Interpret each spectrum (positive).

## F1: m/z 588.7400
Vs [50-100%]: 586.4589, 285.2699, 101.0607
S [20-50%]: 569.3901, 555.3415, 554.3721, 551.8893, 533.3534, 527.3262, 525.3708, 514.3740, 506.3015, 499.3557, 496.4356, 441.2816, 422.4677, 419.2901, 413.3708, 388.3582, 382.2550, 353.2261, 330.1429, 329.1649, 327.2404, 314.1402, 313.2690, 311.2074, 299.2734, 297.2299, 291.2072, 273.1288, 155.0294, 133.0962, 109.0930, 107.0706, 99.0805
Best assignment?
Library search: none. Formula: undetermined. Small ions: 133.0962 C5H13N2O2+, 107.0706 C4H11O3+, 101.0607 C5H9O2+. Retention time: 1656 s.

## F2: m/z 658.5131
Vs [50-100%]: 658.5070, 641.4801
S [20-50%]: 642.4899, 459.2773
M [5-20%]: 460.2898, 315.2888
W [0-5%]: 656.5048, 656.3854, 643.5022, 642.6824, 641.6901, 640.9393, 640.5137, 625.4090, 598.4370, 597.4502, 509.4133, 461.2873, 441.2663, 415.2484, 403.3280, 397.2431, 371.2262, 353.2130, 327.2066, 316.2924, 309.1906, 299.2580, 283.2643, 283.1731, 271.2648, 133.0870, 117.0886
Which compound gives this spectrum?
Ion C33H72NO11+, likely [M+NH4]+ of C33H68O11; structure open. Class: Organooxygen compounds. Retention time: 1640 s.
Chance of each structure for C33H68O11 [M+NH4]+: C13-Alcohol-10-ethoxylate, CCCCCCCCCCCCCOCCOCCOCCOCCOCCOCCOCCOCCOCCOCCO 39% | CC(C)CCCCCCCCCCOCCOCCOCCOCCOCCOCCOCCOCCOCCOCCO 5% | none of these 56%

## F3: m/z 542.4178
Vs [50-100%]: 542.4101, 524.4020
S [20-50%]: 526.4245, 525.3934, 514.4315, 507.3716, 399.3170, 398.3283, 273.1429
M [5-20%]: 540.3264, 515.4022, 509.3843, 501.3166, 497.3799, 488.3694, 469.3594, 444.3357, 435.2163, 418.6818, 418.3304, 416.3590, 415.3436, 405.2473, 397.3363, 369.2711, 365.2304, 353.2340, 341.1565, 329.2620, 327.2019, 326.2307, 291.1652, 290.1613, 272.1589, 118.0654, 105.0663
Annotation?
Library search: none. Formula: undetermined. Losses from the precursor: NH3 to 525.3934. Small ions: 118.0654 C8H8N+. Retention time: 1634 s.

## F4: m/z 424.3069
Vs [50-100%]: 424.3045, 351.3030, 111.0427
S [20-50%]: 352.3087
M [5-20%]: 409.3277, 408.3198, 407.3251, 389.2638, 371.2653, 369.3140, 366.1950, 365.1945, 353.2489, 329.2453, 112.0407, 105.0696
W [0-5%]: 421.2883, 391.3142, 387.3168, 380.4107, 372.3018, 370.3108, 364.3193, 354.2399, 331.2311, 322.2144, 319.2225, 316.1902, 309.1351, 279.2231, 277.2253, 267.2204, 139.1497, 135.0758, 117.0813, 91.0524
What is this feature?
Main product ions: 353.2489 C24H33O2+, 329.2453 C22H33O2+, 112.0407 C5H6NO2+, 105.0696 C8H9+. Tentative composition C24H42NO5+. Retention time: 1636 s.

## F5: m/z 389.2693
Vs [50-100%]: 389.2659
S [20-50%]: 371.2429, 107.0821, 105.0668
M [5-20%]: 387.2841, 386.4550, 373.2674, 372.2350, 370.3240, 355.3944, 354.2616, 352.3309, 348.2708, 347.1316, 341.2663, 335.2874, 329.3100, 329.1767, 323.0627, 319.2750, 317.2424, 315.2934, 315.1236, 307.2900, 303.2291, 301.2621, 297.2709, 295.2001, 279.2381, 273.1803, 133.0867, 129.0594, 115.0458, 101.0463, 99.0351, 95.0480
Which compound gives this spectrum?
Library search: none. Formula: undetermined. Losses from the precursor: CH4S to 341.2663. Small ions: 133.0867 C6H13O3+. Retention time: 1635 s.

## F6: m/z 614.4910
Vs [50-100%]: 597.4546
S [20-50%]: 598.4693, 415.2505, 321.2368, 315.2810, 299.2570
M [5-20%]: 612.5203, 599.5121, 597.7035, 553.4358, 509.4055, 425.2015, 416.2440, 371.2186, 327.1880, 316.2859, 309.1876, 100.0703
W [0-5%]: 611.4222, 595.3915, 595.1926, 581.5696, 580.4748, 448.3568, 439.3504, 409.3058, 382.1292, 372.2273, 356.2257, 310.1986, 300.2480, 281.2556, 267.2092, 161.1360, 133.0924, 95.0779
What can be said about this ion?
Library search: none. Formula candidates: C35H69NO5P+ (score 0.16, explains 68%). Retention time: 1615 s.

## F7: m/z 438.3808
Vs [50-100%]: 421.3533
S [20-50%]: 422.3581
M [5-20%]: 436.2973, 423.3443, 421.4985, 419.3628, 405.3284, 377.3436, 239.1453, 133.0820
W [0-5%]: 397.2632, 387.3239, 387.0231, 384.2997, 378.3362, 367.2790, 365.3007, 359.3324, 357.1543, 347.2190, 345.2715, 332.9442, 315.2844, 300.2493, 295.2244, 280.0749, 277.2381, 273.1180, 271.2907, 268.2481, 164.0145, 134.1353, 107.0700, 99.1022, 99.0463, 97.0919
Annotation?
Tentative composition C23H52NO6+. This spectrum alone may not be enough to confirm it. Retention time: 1670 s.
Chance of each structure for C23H48O6 [M+NH4]+: 2-[2-[2-[2-(2-tridecoxyethoxy)ethoxy]ethoxy]ethoxy]ethanol, CCCCCCCCCCCCCOCCOCCOCCOCCOCCO 15% | none of these 85%

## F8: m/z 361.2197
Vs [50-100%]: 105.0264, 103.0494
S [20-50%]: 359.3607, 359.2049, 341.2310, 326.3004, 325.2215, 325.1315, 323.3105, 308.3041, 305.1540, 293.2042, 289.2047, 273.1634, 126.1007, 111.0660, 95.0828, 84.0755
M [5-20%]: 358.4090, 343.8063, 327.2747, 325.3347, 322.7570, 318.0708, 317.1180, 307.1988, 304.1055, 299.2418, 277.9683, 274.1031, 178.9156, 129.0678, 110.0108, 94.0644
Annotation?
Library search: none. Formula: undetermined. Small ions: 111.0660 C4H7N4+, 103.0494 C3H7N2O2+. Retention time: 1622 s.

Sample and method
Species: Niallia circulans
Instrument: micrOTOF-Q II
Preparation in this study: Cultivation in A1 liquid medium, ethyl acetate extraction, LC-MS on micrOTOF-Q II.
Medium: A1 liquid medium
Extract: ethyl acetate
Material: culture extract
Title: Dataset Creation from GNPS Molcular Networking - LOTE03
